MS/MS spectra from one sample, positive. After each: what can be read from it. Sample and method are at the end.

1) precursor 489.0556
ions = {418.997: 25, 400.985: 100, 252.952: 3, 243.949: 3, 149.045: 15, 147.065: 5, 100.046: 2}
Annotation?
Ranked ion formulas (unconfirmed): C15H23O14P2+ (94% of fragment height). RT 1225 s.

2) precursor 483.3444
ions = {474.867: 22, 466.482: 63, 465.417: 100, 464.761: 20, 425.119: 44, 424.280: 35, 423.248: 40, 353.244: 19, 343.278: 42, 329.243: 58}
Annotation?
Tentative composition C29H48NaO4+. Another ion of the same compound would help confirm this. RT 1959 s.

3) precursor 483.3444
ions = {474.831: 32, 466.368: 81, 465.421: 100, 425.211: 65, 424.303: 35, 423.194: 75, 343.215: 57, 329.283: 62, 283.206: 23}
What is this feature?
Tentative composition C29H48NaO4+. Another ion of the same compound would help confirm this. RT 1928 s.

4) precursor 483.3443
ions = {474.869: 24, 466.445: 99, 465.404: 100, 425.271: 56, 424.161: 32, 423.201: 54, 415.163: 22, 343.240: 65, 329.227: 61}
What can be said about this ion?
Tentative composition C29H48NaO4+. Another ion of the same compound would help confirm this. RT 1864 s.

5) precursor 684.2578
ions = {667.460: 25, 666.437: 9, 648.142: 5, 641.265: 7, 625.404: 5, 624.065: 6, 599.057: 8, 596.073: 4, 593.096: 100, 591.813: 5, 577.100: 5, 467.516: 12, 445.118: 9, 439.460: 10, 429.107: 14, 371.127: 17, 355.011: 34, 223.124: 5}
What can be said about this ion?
Tentative composition C24H46NO21+. Some main peaks are unassigned, so the spectrum may be mixed. RT 1001 s.

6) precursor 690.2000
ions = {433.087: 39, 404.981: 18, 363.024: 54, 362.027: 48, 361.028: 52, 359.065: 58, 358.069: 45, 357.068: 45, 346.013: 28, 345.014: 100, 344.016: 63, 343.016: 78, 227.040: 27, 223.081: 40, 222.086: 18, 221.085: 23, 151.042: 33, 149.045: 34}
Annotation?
Ranked ion formulas (unconfirmed): C30H37NNaO16+ (100% of fragment height). RT 1300 s.

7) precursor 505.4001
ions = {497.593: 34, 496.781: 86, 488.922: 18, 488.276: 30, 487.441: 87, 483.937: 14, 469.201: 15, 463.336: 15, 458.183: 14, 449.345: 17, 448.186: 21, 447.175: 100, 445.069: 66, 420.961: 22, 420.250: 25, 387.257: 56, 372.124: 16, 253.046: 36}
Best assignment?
Tentative composition C30H53N2O4+. This scan alone may not settle the call. Some main peaks are unassigned, so the spectrum may be mixed. RT 1848 s.

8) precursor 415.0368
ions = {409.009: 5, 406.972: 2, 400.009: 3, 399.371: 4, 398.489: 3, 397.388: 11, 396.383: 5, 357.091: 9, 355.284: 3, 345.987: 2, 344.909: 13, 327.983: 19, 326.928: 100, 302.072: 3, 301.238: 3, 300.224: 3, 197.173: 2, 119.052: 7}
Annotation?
Reads as inorganic or metal-containing ion. This scan alone may not settle the call. (p = 0.78). RT 1226 s.

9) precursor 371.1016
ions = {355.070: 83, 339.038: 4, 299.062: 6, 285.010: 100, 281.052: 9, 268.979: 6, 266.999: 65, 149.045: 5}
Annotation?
Reads as siloxane background ion. This scan alone may not settle the call. (p = 0.93). RT 827 s.

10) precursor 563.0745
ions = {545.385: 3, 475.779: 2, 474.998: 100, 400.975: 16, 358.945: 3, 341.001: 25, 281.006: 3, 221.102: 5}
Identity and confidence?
Reads as siloxane background ion. This scan alone may not settle the call. (p = 0.93). RT 844 s.

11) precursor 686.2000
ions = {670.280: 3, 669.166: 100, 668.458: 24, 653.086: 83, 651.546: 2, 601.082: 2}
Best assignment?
Reads as siloxane background ion. This scan alone may not settle the call. (p = 0.85). RT 1239 s.

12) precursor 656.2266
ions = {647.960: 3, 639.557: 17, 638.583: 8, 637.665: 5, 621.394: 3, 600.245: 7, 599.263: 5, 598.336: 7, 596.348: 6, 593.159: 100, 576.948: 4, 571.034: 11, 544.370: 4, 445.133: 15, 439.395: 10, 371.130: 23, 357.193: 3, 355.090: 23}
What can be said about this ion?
Reads as siloxane background ion. This scan alone may not settle the call. (p = 0.93). RT 857 s.

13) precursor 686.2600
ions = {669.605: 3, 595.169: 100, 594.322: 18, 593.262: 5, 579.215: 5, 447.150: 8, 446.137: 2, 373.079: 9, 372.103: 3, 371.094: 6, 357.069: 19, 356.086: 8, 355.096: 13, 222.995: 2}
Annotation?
Reads as siloxane background ion. This scan alone may not settle the call. (p = 0.93). RT 990 s.

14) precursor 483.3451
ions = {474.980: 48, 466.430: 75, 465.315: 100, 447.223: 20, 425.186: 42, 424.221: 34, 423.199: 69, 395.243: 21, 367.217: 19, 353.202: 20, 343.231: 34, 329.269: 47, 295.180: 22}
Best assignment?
Tentative composition C29H48NaO4+. Another ion of the same compound would help confirm this. RT 1020 s.

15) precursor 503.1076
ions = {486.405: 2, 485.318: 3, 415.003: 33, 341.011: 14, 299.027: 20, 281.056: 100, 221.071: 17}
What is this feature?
Reads as siloxane background ion. This scan alone may not settle the call. (p = 0.93). RT 1365 s.

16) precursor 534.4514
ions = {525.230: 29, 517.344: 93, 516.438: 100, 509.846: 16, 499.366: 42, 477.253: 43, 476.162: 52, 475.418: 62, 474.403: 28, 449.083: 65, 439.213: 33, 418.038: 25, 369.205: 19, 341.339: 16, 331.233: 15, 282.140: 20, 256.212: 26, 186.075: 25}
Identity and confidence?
Tentative composition C33H60NO4+. RT 1704 s.

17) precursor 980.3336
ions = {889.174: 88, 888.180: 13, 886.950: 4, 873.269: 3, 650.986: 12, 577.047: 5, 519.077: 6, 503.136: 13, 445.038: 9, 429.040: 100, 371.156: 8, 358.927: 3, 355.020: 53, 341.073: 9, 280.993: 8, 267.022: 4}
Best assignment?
Reads as siloxane background ion. This scan alone may not settle the call. (p = 0.93). RT 1336 s.

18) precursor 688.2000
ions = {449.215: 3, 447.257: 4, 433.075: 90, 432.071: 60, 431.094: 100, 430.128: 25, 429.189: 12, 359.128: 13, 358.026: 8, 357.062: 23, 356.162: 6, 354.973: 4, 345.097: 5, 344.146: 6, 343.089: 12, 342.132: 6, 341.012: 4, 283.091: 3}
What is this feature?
Ranked ion formulas (unconfirmed): C29H39NO16P+ (95% of fragment height). RT 1303 s.

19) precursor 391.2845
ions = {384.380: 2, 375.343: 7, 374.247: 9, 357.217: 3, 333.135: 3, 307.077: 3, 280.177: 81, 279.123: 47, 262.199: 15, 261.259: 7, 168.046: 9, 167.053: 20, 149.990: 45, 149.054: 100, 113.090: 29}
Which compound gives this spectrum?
Tentative composition C24H39O4+. This scan alone may not settle the call. Some main peaks are unassigned, so the spectrum may be mixed. RT 1082 s.

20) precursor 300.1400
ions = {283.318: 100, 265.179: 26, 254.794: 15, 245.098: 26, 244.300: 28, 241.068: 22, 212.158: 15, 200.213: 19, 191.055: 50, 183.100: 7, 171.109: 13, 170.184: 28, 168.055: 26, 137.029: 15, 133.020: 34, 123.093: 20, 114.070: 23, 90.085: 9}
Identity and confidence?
Precursor loses C3H9N to 241.068. Small ions: 123.093 C7H11N2+. RT 1762 s.

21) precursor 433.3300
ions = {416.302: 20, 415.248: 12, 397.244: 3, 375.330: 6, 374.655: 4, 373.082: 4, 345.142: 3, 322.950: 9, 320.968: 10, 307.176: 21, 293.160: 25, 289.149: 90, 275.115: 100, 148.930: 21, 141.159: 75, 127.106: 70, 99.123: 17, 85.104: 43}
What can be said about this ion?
Tentative composition C27H45O4+. This scan alone may not settle the call. Some main peaks are unassigned, so the spectrum may be mixed. RT 1081 s.

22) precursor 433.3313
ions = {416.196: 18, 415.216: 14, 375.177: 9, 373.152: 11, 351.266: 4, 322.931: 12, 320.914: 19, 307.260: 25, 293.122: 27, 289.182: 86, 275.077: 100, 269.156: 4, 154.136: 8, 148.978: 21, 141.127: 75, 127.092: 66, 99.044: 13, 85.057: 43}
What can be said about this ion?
Tentative composition C27H45O4+. Some main peaks are unassigned, so the spectrum may be mixed. RT 1980 s.

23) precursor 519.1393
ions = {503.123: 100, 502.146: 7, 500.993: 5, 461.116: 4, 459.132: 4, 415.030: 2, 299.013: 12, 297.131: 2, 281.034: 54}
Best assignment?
Reads as siloxane background ion. This scan alone may not settle the call. (p = 0.93). RT 867 s.

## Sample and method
Mass spectrometer: LTQ Velos ETD
Run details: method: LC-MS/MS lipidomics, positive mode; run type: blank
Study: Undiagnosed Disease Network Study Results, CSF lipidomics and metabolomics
